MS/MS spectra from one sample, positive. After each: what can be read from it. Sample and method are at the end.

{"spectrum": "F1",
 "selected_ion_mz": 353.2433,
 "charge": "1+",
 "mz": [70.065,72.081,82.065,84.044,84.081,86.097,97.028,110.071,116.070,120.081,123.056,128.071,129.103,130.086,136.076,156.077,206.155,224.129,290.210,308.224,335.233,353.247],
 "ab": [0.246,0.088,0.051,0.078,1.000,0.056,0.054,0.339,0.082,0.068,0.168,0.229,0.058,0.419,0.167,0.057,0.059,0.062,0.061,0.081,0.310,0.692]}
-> Mass differences fit H2O to 335.233. By mass alone: 136.076 C8H10NO+, 130.086 C6H12NO2+, 129.103 C6H13N2O+, 128.071 C6H10NO2+, 123.056 C6H7N2O+, 120.081 C8H10N+, 116.070 C5H10NO2+, 110.071 C5H8N3+, 97.028 C5H5O2+, 86.097 C5H12N+, 84.081 C5H10N+, 84.044 C4H6NO+, 82.065 C5H8N+, 72.081 C4H10N+, 70.065 C4H8N+. Often a marker: 136.076 (tyrosine immonium), 110.071 (histidine immonium), 84.081 (lysine or pipecolate immonium); isomers are possible. Retention time: 0.4 min.

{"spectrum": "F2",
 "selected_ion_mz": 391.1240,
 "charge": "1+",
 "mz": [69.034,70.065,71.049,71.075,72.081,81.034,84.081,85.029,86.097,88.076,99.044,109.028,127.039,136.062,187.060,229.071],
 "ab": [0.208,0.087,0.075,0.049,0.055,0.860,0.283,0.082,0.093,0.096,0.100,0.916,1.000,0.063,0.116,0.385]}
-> Candidate ion formulas, none certain: C17H19N4O7+, score 0.45. Mass differences fit C6H10O5 to 229.071. By mass alone: 136.062 C5H6N5+, 127.039 C6H7O3+, 109.028 C6H5O2+, 99.044 C5H7O2+, 88.076 C4H10NO+, 86.097 C5H12N+, 85.029 C4H5O2+, 84.081 C5H10N+, 81.034 C5H5O+, 72.081 C4H10N+, 71.049 C4H7O+, 70.065 C4H8N+, 69.034 C4H5O+. Often a marker: 84.081 (lysine or pipecolate immonium); isomers are possible. Retention time: 3.0 min.

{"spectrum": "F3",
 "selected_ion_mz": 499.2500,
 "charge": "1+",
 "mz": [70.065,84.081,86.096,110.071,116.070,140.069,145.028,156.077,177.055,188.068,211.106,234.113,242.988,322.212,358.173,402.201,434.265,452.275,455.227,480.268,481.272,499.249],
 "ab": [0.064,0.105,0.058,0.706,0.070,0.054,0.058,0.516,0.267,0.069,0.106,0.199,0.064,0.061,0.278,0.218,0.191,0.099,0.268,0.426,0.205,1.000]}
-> By mass alone: 156.077 C6H10N3O2+, 116.070 C5H10NO2+, 110.071 C5H8N3+, 86.096 C5H12N+, 84.081 C5H10N+, 70.065 C4H8N+. Often a marker: 110.071 (histidine immonium); isomers are possible. Retention time: 3.1 min.

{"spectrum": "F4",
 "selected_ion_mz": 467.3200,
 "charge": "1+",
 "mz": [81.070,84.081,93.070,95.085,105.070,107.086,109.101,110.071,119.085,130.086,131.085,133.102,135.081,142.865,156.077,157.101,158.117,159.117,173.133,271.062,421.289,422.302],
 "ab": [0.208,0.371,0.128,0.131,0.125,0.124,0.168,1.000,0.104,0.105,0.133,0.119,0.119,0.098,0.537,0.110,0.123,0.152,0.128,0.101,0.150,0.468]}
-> By mass alone: 173.133 C13H17+, 159.117 C12H15+, 157.101 C12H13+, 156.077 C6H10N3O2+, 135.081 C9H11O+, 133.102 C10H13+, 131.085 C10H11+, 119.085 C9H11+, 109.101 C8H13+, 107.086 C8H11+, 105.070 C8H9+, 95.085 C7H11+, 93.070 C7H9+, 84.081 C5H10N+, 81.070 C6H9+. Often a marker: 84.081 (lysine or pipecolate immonium); isomers are possible. Retention time: 4.0 min.

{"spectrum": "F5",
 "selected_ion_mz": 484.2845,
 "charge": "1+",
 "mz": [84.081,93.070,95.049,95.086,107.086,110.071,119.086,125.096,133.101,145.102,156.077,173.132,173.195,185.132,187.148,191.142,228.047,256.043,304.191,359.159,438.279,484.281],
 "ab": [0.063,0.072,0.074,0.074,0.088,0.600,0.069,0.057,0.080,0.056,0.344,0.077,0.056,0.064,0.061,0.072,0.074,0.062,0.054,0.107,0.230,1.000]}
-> Candidate ion formulas, none certain: C24H42N3O5S+, score 0.13. Mass differences fit CH2O2 to 438.279. By mass alone: 173.132 C13H17+, 156.077 C6H10N3O2+, 145.102 C11H13+, 133.101 C10H13+, 125.096 C8H13O+, 119.086 C9H11+, 110.071 C5H8N3+, 107.086 C8H11+, 95.086 C7H11+, 93.070 C7H9+, 84.081 C5H10N+. Often a marker: 110.071 (histidine immonium); isomers are possible. Retention time: 4.1 min.

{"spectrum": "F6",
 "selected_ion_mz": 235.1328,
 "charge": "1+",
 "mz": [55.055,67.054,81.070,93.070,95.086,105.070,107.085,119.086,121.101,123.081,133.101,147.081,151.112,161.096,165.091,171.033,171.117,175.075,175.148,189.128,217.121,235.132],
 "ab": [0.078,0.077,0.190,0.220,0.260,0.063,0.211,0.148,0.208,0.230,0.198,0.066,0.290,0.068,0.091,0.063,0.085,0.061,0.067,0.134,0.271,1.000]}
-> Mass differences fit H2O to 217.121, CH2O2 to 189.128, CH2O2 + H2O to 171.117. By mass alone: 171.117 C13H15+, 133.101 C10H13+, 123.081 C8H11O+, 121.101 C9H13+, 119.086 C9H11+, 107.085 C8H11+, 105.070 C8H9+, 95.086 C7H11+, 93.070 C7H9+, 81.070 C6H9+, 67.054 C5H7+, 55.055 C4H7+. Retention time: 4.2 min.

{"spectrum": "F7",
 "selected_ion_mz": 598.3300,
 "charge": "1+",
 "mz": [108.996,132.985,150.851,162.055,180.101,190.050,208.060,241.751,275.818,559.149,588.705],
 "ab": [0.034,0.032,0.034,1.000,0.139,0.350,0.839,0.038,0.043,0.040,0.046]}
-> Candidate ion formulas, none certain: C33H48N3O5S+, score 0.18. Retention time: 5.2 min.

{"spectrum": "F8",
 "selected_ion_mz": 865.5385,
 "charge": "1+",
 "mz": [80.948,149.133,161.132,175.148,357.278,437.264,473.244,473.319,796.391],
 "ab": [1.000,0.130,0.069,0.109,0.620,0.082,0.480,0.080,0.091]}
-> By mass alone: 161.132 C12H17+, 149.133 C11H17+. Retention time: 5.8 min.

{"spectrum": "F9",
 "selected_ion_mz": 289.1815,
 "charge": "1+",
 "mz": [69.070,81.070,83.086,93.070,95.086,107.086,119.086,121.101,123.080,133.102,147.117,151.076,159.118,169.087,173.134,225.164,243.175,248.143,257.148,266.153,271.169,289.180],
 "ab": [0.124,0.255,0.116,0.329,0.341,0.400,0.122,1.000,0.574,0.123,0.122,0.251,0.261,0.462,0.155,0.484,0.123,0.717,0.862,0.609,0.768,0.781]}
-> Ion formula probably C18H25O3+. Confidence 0.80. Retention time: 6.4 min.
Fragment ions: m/z 69.070 C5H9+; m/z 81.070 C6H9+; m/z 83.086 C6H11+; m/z 93.070 C7H9+; m/z 95.086 C7H11+; m/z 107.086 C8H11+; m/z 119.086 C9H11+; m/z 121.101 C9H13+; m/z 123.080 C8H11O+; m/z 147.117 C11H15+; m/z 151.076 C9H11O2+; m/z 159.118 C12H15+; m/z 169.087 C9H13O3+; m/z 225.164 C17H21+ loss of CH2O2 + H2O; m/z 243.175 C17H23O+ loss of CH2O2; m/z 271.169 C18H23O2+ loss of H2O; m/z 289.180 precursor

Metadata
Organism or sample type: Mus musculus
MS platform: Q Exactive
Preparation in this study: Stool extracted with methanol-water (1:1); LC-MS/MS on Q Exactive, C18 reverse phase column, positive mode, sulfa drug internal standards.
Treatment: BBS (control)
Method: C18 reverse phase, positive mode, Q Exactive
Time: pre sleep deprivation
Strain: C57BL/6N
Sleep: ad libitum
Extract: methanol-water (1:1)
Material: stool
Latitude and longitude as deposited: 42.06 N, 87.67 W
Project: ONR Primary - Stool
Repository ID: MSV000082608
